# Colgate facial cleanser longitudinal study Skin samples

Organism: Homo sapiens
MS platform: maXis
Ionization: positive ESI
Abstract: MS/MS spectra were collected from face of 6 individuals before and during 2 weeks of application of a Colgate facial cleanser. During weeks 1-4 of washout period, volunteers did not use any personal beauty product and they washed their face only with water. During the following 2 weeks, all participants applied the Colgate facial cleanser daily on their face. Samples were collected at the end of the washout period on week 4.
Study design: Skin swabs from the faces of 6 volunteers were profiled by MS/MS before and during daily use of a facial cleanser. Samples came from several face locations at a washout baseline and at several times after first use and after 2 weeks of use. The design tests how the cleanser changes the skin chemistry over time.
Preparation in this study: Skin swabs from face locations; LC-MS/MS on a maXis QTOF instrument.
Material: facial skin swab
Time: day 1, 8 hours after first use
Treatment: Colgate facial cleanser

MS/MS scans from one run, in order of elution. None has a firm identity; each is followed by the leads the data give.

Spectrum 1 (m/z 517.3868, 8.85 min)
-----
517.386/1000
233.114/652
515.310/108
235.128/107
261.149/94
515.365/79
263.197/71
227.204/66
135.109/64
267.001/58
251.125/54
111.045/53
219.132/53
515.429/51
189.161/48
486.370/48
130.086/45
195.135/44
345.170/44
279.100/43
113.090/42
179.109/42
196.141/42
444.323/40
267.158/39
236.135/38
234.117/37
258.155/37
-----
Likely formula C30H54O5 ([M+Na]+, ion C30H54NaO5+). A better scan would help confirm this. Confidence 0.82.

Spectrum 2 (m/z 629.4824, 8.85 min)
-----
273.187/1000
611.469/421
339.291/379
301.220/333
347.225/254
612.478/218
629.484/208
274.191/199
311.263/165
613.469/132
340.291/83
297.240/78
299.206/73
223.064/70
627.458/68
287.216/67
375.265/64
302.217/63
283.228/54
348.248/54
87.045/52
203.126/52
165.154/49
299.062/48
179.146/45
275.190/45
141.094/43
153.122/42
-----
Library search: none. Formula: undetermined. Mass differences fit H2O to 611.469. Small ions: 87.045 C4H7O2+.

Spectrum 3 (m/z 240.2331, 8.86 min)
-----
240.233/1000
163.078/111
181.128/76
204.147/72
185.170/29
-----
Best ion formula, uncertain: C15H30NO+. A better scan would help confirm this.

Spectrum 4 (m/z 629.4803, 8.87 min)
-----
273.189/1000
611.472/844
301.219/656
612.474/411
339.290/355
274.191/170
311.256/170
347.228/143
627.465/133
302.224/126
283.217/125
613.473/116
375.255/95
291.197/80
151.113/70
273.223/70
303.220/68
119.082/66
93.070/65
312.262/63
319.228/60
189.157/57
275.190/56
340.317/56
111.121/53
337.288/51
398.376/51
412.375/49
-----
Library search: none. Formula: undetermined. Mass differences fit H2O to 611.472. Small ions: 93.070 C7H9+.

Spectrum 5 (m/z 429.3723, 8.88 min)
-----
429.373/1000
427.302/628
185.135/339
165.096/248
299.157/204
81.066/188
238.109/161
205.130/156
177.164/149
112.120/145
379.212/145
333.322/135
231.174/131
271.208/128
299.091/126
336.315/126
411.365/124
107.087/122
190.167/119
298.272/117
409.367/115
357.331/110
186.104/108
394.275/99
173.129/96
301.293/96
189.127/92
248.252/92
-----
Best ion formula, uncertain: C29H49O2+. Much of the strong signal is not assigned to this ion.

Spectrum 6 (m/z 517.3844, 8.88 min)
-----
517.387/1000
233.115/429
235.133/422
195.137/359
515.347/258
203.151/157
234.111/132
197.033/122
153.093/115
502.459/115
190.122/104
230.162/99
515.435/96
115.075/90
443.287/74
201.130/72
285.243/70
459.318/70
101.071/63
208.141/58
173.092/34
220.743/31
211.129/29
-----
Likely formula C30H54O5 ([M+Na]+, ion C30H54NaO5+). A better scan would help confirm this. Confidence 0.82.

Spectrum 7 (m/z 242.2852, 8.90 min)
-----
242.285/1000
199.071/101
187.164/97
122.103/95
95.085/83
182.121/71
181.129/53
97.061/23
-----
The ion is C16H36N+. A better scan would help confirm this.

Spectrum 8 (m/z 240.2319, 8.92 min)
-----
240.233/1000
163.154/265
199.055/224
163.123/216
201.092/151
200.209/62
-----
Best ion formula, uncertain: C15H30NO+.

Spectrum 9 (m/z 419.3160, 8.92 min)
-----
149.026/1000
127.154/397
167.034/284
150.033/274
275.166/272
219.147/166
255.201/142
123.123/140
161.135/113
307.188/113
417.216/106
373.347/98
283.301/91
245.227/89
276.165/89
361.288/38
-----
Fragment formulas: 307.188 C18H27O4+, 275.166 C17H23O3+, 167.034 C8H7O4+. Best ion formula, uncertain: C26H43O4+. Much of the strong signal is not assigned to this ion.

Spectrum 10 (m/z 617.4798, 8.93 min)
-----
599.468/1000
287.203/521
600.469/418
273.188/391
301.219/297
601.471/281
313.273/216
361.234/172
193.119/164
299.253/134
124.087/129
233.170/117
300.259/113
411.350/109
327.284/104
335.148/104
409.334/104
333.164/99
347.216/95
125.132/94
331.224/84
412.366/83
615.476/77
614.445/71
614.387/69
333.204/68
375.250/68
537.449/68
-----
Best ion formula, uncertain: C38H65O6+. A better scan would help confirm this. Much of the strong signal is not assigned to this ion.

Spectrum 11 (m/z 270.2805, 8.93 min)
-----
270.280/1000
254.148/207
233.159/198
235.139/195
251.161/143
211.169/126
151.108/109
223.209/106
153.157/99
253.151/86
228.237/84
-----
Best ion formula, uncertain: C17H36NO+. A better scan would help confirm this.

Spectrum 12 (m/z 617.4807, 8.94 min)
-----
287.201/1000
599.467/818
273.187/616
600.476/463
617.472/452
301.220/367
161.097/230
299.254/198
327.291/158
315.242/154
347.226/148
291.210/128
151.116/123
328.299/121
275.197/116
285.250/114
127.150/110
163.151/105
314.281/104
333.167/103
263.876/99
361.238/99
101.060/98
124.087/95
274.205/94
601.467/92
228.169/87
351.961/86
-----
Best ion formula, uncertain: C38H65O6+.

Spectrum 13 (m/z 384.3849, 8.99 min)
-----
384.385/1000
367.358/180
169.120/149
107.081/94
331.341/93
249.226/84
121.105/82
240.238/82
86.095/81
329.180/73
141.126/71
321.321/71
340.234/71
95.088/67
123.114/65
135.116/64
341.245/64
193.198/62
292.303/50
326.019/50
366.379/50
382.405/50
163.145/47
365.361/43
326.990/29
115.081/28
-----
Best ion formula, uncertain: C24H50NO2+.

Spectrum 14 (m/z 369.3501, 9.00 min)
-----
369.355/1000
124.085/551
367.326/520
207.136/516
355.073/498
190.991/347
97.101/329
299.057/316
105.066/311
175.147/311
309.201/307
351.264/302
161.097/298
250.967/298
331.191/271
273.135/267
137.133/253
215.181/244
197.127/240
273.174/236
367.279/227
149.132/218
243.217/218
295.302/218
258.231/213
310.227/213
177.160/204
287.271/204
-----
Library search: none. Formula: undetermined. Small ions: 137.133 C10H17+, 97.101 C7H13+.

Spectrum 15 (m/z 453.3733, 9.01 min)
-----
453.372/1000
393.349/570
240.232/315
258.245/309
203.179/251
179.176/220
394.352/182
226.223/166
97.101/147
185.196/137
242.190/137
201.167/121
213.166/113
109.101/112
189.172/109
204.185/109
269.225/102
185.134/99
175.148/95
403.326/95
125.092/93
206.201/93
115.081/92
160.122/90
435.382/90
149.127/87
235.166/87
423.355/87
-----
Best ion formula, uncertain: C31H49O2+.

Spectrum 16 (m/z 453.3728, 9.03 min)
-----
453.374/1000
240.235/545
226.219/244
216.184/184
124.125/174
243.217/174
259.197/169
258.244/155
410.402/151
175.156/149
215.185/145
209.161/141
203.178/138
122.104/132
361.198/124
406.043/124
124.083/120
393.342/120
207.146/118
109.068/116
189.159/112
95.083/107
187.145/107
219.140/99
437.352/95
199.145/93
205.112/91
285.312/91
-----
Best ion formula, uncertain: C31H49O2+. A better scan would help confirm this. Much of the strong signal is not assigned to this ion.

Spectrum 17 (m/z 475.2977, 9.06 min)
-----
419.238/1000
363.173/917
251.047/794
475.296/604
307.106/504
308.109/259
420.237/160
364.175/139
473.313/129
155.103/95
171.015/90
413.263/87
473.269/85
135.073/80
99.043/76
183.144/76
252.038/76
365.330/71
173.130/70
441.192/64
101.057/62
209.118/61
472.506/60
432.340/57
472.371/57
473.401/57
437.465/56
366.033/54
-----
Best ion formula, uncertain: C28H44O4P+. A better scan would help confirm this.

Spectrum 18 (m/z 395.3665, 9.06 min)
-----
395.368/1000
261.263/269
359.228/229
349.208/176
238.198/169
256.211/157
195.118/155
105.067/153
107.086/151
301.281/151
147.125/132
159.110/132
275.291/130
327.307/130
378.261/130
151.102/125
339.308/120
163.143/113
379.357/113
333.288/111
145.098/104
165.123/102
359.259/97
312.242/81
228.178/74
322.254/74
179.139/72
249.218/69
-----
Best ion formula, uncertain: C29H47+. A better scan would help confirm this. Much of the strong signal is not assigned to this ion.

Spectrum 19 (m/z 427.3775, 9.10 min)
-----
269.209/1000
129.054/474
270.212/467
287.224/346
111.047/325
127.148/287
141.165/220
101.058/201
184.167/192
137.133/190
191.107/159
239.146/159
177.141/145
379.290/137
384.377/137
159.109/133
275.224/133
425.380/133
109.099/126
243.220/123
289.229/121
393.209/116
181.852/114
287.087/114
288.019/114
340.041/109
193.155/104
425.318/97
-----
Peaks explained: 269.209 C16H29O3+, 141.165 C10H21+, 137.133 C10H17+, 129.054 C6H9O3+, 127.148 C9H19+, 101.058 C5H9O2+. Best ion formula, uncertain: C26H51O4+.
